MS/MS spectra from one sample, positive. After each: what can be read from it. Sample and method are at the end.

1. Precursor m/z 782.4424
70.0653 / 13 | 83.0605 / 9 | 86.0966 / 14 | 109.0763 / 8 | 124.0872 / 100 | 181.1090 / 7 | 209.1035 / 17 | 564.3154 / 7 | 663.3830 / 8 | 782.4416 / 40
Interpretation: Best ion formula, uncertain: C35H60N9O11+. Estimated probability 0.77. tR 3.6 min.
Peak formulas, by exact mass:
- 782.4416 C35H60N9O11+ precursor
- 663.3830 C31H51N8O8+ (C4H9NO3 lost)
- 209.1035 C9H13N4O2+
- 181.1090 C8H13N4O+
- 124.0872 C6H10N3+
- 109.0763 C6H9N2+
- 86.0966 C5H12N+
- 83.0605 C4H7N2+
- 70.0653 C4H8N+

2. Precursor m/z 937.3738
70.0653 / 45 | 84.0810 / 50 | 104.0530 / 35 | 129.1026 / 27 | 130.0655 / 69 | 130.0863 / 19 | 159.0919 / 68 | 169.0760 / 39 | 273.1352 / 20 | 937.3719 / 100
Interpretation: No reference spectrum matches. Formula: undetermined. By mass alone: 159.0919 C10H11N2+, 130.0863 C6H12NO2+, 130.0655 C9H8N+, 129.1026 C6H13N2O+, 84.0810 C5H10N+, 70.0653 C4H8N+. tR 3.6 min.

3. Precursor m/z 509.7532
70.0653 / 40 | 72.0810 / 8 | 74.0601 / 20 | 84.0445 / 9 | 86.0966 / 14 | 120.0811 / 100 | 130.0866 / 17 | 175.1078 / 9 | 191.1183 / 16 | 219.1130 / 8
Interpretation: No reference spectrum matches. Formula: undetermined. By mass alone: 130.0866 C6H12NO2+, 120.0811 C8H10N+, 86.0966 C5H12N+, 84.0445 C4H6NO+, 74.0601 C3H8NO+, 72.0810 C4H10N+, 70.0653 C4H8N+. tR 3.6 min.

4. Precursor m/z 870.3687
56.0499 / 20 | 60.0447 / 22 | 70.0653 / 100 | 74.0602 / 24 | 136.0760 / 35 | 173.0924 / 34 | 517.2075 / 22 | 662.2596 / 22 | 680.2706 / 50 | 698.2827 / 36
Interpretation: Best ion formula, uncertain: C44H52N7O12+. Estimated probability 0.55. tR 3.6 min.
Peak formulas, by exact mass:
- 173.0924 C7H13N2O3+
- 136.0760 C8H10NO+
- 74.0602 C3H8NO+
- 70.0653 C4H8N+
- 60.0447 C2H6NO+
- 56.0499 C3H6N+

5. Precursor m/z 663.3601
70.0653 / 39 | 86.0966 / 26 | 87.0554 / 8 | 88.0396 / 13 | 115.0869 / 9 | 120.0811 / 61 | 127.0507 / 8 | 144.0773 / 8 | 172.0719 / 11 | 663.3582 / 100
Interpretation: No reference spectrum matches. Formula: undetermined. By mass alone: 172.0719 C6H10N3O3+, 127.0507 C5H7N2O2+, 120.0811 C8H10N+, 115.0869 C5H11N2O+, 88.0396 C3H6NO2+, 87.0554 C3H7N2O+, 86.0966 C5H12N+, 70.0653 C4H8N+. tR 3.7 min.

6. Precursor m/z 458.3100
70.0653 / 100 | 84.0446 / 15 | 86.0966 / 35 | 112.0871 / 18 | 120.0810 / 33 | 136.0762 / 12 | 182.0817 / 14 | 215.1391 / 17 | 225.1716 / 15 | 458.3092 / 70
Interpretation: Likely formula C20H39N7O5 ([M+H]+, ion C20H40N7O5+). Estimated probability 0.86. tR 3.8 min.
Peak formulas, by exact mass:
- 458.3092 C20H40N7O5+ precursor
- 225.1716 C11H21N4O+
- 215.1391 C10H19N2O3+
- 182.0817 C9H12NO3+
- 136.0762 C8H10NO+
- 120.0810 C8H10N+
- 112.0871 C5H10N3+
- 86.0966 C5H12N+
- 84.0446 C4H6NO+
- 70.0653 C4H8N+

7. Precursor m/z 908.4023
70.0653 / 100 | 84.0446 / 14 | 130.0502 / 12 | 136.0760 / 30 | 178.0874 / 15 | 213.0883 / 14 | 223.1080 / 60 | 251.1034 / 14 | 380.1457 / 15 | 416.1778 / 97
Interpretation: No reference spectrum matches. Formula: undetermined. By mass alone: 136.0760 C8H10NO+, 130.0502 C5H8NO3+, 84.0446 C4H6NO+, 70.0653 C4H8N+. tR 3.8 min.

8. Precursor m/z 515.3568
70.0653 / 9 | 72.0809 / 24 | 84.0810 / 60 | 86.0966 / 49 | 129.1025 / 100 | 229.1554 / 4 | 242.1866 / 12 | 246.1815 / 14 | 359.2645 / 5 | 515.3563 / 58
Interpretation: Likely formula C24H46N6O6 ([M+H]+, ion C24H47N6O6+). Estimated probability 0.78. tR 3.8 min.
Peak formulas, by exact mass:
- 515.3563 C24H47N6O6+ precursor
- 359.2645 C17H35N4O4+ (C7H12N2O2 lost)
- 246.1815 C11H24N3O3+
- 242.1866 C12H24N3O2+
- 129.1025 C6H13N2O+
- 86.0966 C5H12N+
- 84.0810 C5H10N+
- 72.0809 C4H10N+
- 70.0653 C4H8N+

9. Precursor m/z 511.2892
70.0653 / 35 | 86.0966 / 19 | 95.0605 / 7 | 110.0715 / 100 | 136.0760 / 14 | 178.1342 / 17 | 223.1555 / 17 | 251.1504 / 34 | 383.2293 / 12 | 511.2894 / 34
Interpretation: Best ion formula, uncertain: C23H39N6O7+. This scan alone may not settle the call. Estimated probability 0.70. tR 3.8 min.
Peak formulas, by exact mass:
- 511.2894 C23H39N6O7+ precursor
- 383.2293 C18H31N4O5+ (C5H8N2O2 lost)
- 178.1342 C10H16N3+
- 136.0760 C8H10NO+
- 110.0715 C5H8N3+
- 95.0605 C5H7N2+
- 86.0966 C5H12N+
- 70.0653 C4H8N+

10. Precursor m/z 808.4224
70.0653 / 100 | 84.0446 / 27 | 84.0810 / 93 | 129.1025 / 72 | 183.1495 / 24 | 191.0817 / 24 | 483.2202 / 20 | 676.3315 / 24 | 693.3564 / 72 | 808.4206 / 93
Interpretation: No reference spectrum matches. Formula: undetermined. By mass alone: 129.1025 C6H13N2O+, 84.0810 C5H10N+, 84.0446 C4H6NO+, 70.0653 C4H8N+. tR 3.9 min.

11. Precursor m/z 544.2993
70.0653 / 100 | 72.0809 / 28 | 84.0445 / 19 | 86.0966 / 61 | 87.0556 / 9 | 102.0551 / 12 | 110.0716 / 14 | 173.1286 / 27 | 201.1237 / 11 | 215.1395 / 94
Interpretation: Best ion formula, uncertain: C24H42N5O9+. Estimated probability 0.78. tR 3.9 min.
Peak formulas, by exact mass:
- 215.1395 C10H19N2O3+
- 201.1237 C9H17N2O3+
- 173.1286 C8H17N2O2+
- 110.0716 C5H8N3+
- 102.0551 C4H8NO2+
- 87.0556 C3H7N2O+
- 86.0966 C5H12N+
- 84.0445 C4H6NO+
- 72.0809 C4H10N+
- 70.0653 C4H8N+

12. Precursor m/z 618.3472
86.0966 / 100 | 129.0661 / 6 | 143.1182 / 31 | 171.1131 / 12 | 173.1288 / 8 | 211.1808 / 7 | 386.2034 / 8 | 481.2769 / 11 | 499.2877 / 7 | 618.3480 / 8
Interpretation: Likely formula C26H47N7O10 ([M+H]+, ion C26H48N7O10+). Estimated probability 0.86. tR 3.9 min.
Peak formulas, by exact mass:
- 618.3480 C26H48N7O10+ precursor
- 499.2877 C22H39N6O7+ (C4H9NO3 lost)
- 211.1808 C12H23N2O+
- 173.1288 C8H17N2O2+
- 171.1131 C8H15N2O2+
- 143.1182 C7H15N2O+
- 129.0661 C5H9N2O2+
- 86.0966 C5H12N+

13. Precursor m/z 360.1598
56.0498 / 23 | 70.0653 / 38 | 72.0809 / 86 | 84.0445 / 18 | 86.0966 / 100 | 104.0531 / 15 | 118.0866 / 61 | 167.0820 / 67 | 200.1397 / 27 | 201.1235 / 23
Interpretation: Likely formula C15H25N3O5S ([M+H]+, ion C15H26N3O5S+). Estimated probability 0.71. tR 4.0 min.
Peak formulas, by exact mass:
- 201.1235 C9H17N2O3+ (C6H9NO2S lost)
- 200.1397 C9H18N3O2+ (C6H8O3S lost)
- 167.0820 C8H11N2O2+ (C7H15NO3S lost)
- 118.0866 C5H12NO2+
- 104.0531 C4H10NS+
- 86.0966 C5H12N+
- 84.0445 C4H6NO+
- 72.0809 C4H10N+
- 70.0653 C4H8N+
- 56.0498 C3H6N+

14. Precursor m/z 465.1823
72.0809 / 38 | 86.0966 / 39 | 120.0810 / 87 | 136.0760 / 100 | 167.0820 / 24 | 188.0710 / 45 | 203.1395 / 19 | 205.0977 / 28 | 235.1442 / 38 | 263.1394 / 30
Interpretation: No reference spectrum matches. Candidate ion formulas, none certain: C29H25N2O4+, score 0.49. By mass alone: 167.0820 C8H11N2O2+, 136.0760 C8H10NO+, 120.0810 C8H10N+, 86.0966 C5H12N+, 72.0809 C4H10N+. tR 4.1 min.

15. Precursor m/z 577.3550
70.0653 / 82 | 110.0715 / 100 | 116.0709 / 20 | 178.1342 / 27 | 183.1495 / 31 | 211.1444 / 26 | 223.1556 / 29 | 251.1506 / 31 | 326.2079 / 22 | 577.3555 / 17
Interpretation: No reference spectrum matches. Formula: undetermined. By mass alone: 116.0709 C5H10NO2+, 110.0715 C5H8N3+, 70.0653 C4H8N+. tR 4.1 min.

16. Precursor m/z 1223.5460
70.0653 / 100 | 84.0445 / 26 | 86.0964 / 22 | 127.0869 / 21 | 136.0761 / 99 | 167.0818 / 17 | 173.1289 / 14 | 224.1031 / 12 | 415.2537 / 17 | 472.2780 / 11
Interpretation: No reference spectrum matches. Formula: undetermined. By mass alone: 173.1289 C8H17N2O2+, 167.0818 C8H11N2O2+, 136.0761 C8H10NO+, 127.0869 C6H11N2O+, 86.0964 C5H12N+, 84.0445 C4H6NO+, 70.0653 C4H8N+. tR 4.3 min.

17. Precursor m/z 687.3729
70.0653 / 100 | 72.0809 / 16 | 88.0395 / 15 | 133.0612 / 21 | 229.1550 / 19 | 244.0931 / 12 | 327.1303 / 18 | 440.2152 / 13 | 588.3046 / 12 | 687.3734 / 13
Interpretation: Likely formula C34H50N6O9 ([M+H]+, ion C34H51N6O9+). Class: Polypeptides. This scan alone may not settle the call. Estimated probability 0.87. tR 4.3 min.
Peak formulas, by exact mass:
- 687.3734 C34H51N6O9+ precursor
- 588.3046 C29H42N5O8+ (C5H9NO lost)
- 440.2152 C19H30N5O7+
- 327.1303 C13H19N4O6+
- 244.0931 C9H14N3O5+
- 229.1550 C11H21N2O3+
- 133.0612 C4H9N2O3+
- 88.0395 C3H6NO2+
- 72.0809 C4H10N+
- 70.0653 C4H8N+

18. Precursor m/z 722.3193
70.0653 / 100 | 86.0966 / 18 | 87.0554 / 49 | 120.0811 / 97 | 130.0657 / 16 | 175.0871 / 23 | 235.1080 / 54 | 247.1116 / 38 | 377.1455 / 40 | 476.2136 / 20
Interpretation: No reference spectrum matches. Formula: undetermined. By mass alone: 130.0657 C9H8N+, 120.0811 C8H10N+, 87.0554 C3H7N2O+, 86.0966 C5H12N+, 70.0653 C4H8N+. tR 4.4 min.

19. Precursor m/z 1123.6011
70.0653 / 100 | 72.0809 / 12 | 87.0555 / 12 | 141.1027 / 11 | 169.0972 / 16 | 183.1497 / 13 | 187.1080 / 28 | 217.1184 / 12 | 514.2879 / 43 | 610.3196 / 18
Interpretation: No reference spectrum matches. Formula: undetermined. By mass alone: 141.1027 C7H13N2O+, 87.0555 C3H7N2O+, 72.0809 C4H10N+, 70.0653 C4H8N+. tR 4.4 min.

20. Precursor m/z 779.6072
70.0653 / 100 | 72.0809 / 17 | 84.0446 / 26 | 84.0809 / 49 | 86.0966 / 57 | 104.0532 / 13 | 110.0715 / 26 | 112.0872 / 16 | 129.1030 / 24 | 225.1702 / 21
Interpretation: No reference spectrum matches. Formula: undetermined. By mass alone: 129.1030 C6H13N2O+, 112.0872 C5H10N3+, 110.0715 C5H8N3+, 86.0966 C5H12N+, 84.0809 C5H10N+, 84.0446 C4H6NO+, 72.0809 C4H10N+, 70.0653 C4H8N+. tR 4.4 min.

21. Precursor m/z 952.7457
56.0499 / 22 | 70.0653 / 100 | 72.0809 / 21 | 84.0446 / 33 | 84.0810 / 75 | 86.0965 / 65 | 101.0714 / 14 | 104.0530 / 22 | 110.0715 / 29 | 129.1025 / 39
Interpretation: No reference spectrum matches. Formula: undetermined. By mass alone: 129.1025 C6H13N2O+, 110.0715 C5H8N3+, 101.0714 C4H9N2O+, 86.0965 C5H12N+, 84.0810 C5H10N+, 84.0446 C4H6NO+, 72.0809 C4H10N+, 70.0653 C4H8N+, 56.0499 C3H6N+. tR 4.5 min.

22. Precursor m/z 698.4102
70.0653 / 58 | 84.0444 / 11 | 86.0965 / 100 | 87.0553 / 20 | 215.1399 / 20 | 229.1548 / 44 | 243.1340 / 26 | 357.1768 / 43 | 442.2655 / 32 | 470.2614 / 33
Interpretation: Best ion formula, uncertain: C32H56N7O10+. Estimated probability 0.74. tR 4.5 min.
Chance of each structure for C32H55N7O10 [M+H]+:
- CCC(C)C(N)C(=O)NC(C(=O)N1CCCC1C(=O)NC(CC(C)C)C(=O)NC(CCC(=O)O)C(=O)NC(CC(N)=O)C(=O)O)C(C)CC 0.10
- CCC(C)C(NC(=O)C(CC(=O)O)NC(=O)C(CCC(N)=O)NC(=O)C(N)CC(C)C)C(=O)N1CCCC1C(=O)NC(CC(C)C)C(=O)O (in silico) 0.08
- something else 0.82
Peak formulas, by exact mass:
- 470.2614 C21H36N5O7+
- 243.1340 C11H19N2O4+
- 229.1548 C11H21N2O3+
- 215.1399 C10H19N2O3+
- 87.0553 C3H7N2O+
- 86.0965 C5H12N+
- 84.0444 C4H6NO+
- 70.0653 C4H8N+

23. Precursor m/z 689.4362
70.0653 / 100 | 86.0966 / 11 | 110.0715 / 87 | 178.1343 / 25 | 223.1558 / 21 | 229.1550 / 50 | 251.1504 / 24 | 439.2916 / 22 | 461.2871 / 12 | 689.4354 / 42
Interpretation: Best ion formula, uncertain: C34H57N8O7+. The call may need more than this one scan. Estimated probability 0.55. tR 4.6 min.
Chance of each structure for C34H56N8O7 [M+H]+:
- CC(C)CC(N)C(=O)NC(Cc1cnc[nH]1)C(=O)NC(CC(C)C)C(=O)N1CCCC1C(=O)NC(CC(C)C)C(=O)N1CCCC1C(=O)O 0.28
- something else 0.72
Peak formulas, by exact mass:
- 689.4354 C34H57N8O7+ precursor
- 461.2871 C23H37N6O4+
- 439.2916 C22H39N4O5+
- 229.1550 C11H21N2O3+
- 223.1558 C11H19N4O+
- 178.1343 C10H16N3+
- 110.0715 C5H8N3+
- 86.0966 C5H12N+
- 70.0653 C4H8N+

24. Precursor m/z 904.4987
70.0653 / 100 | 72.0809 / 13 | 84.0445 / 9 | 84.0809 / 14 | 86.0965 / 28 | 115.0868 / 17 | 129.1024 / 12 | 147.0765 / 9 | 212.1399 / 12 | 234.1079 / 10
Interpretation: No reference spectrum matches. Formula: undetermined. By mass alone: 147.0765 C5H11N2O3+, 129.1024 C6H13N2O+, 115.0868 C5H11N2O+, 86.0965 C5H12N+, 84.0809 C5H10N+, 84.0445 C4H6NO+, 72.0809 C4H10N+, 70.0653 C4H8N+. tR 4.6 min.

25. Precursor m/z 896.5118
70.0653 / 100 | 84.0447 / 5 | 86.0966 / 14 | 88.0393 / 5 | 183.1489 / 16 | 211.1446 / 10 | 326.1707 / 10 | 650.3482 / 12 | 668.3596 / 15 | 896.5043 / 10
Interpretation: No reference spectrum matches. Formula: undetermined. By mass alone: 88.0393 C3H6NO2+, 86.0966 C5H12N+, 84.0447 C4H6NO+, 70.0653 C4H8N+. tR 4.6 min.

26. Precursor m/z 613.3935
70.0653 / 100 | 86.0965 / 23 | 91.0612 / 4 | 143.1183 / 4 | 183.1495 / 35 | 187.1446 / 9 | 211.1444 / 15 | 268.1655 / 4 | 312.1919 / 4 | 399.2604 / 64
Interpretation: Tentatively CCC(C)C(NC(=O)C(NC(=O)C1CCCN1C(=O)C(NC(=O)CNC(=O)C(N)C(C)O)C(C)CC)C(C)CC)C(=O)O or a related isomer (C29H52N6O8, [M+H]+). Class: Polypeptides. Estimated probability 0.52. tR 4.7 min.
Peak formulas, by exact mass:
- 399.2604 C19H35N4O5+
- 312.1919 C15H26N3O4+
- 268.1655 C13H22N3O3+
- 211.1444 C11H19N2O2+
- 187.1446 C9H19N2O2+
- 183.1495 C10H19N2O+
- 86.0965 C5H12N+
- 70.0653 C4H8N+

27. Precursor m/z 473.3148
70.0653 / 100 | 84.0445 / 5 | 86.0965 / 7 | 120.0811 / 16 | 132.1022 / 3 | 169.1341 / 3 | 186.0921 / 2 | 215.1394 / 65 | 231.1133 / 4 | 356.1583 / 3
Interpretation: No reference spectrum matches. Candidate ion formulas, none certain: C24H46N2O5P+, score 0.10. By mass alone: 120.0811 C8H10N+, 86.0965 C5H12N+, 84.0445 C4H6NO+, 70.0653 C4H8N+. tR 4.7 min.

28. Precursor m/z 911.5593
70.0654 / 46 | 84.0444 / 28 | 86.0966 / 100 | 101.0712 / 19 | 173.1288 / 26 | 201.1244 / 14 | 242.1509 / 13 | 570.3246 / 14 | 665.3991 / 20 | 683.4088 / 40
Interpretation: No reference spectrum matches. Formula: undetermined. By mass alone: 173.1288 C8H17N2O2+, 101.0712 C4H9N2O+, 86.0966 C5H12N+, 84.0444 C4H6NO+, 70.0654 C4H8N+. tR 4.9 min.

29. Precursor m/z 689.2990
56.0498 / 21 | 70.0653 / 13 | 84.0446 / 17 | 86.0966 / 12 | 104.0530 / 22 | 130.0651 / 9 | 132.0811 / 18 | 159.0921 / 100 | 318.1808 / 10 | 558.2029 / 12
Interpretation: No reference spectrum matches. Formula: undetermined. By mass alone: 159.0921 C10H11N2+, 132.0811 C9H10N+, 130.0651 C9H8N+, 86.0966 C5H12N+, 84.0446 C4H6NO+, 70.0653 C4H8N+, 56.0498 C3H6N+. tR 5.0 min.

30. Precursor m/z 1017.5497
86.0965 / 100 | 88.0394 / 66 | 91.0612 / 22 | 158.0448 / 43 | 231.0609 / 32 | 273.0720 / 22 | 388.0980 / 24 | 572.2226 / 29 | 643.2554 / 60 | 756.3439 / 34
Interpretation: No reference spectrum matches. Formula: undetermined. By mass alone: 88.0394 C3H6NO2+, 86.0965 C5H12N+. tR 5.1 min.

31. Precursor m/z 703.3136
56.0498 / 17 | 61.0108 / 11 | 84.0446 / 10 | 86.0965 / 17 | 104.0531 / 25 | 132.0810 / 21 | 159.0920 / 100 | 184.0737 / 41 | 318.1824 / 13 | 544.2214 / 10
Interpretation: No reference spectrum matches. Candidate ion formulas, none certain: C39H45F2N4O4S+, score 0.83. The first would be C39H44F2N4O4S as [M+H]+. Under C39H45F2N4O4S+: peaks explained: 184.0737 C4H11FN3O4+, 159.0920 C10H11N2+, 132.0810 C9H10N+, 104.0531 C4H10NS+, 86.0965 C5H12N+, 84.0446 C4H6NO+, 61.0108 C2H5S+, 56.0498 C3H6N+. tR 5.3 min.

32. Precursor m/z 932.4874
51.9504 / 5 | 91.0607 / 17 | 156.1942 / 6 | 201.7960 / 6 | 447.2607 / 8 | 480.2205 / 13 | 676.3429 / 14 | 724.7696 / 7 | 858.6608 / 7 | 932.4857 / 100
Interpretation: Likely formula C45H67N9O11 ([M+Na]+, ion C45H67N9NaO11+). Class: Polypeptides. Another ion of the same compound would help confirm this. Estimated probability 0.86. tR 5.5 min.

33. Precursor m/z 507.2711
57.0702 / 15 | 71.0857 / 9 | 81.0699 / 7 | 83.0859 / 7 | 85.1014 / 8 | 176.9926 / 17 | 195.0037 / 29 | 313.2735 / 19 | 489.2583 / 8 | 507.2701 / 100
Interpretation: Likely the lipid LPG 16:0 (C22H45O9P, [M+Na]+). Estimated probability 0.85. tR 6.6 min.
Peak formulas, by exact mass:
- 507.2701 C22H45NaO9P+ precursor
- 489.2583 C22H43NaO8P+ (H2O lost)
- 313.2735 C19H37O3+ (C3H8NaO6P lost)
- 195.0037 C3H9NaO6P+
- 176.9926 C3H7NaO5P+
- 85.1014 C6H13+
- 83.0859 C6H11+
- 81.0699 C6H9+
- 71.0857 C5H11+
- 57.0702 C4H9+

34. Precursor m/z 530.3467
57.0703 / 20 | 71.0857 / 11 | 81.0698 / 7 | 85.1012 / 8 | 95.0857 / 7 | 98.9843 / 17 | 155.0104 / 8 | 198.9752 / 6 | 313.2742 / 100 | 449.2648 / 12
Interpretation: Likely the lipid LPG 18:0 (C24H49O9P, [M+NH4]+). Estimated probability 0.89. tR 6.6 min.
Peak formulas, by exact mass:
- 313.2742 C19H37O3+
- 155.0104 C3H8O5P+
- 98.9843 H4O4P+
- 95.0857 C7H11+
- 85.1012 C6H13+
- 81.0698 C6H9+
- 71.0857 C5H11+
- 57.0703 C4H9+

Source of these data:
Source: Homo sapiens
MS platform: Q Exactive
Run details: treatment: before Trikafta; clinical group: cystic fibrosis
Data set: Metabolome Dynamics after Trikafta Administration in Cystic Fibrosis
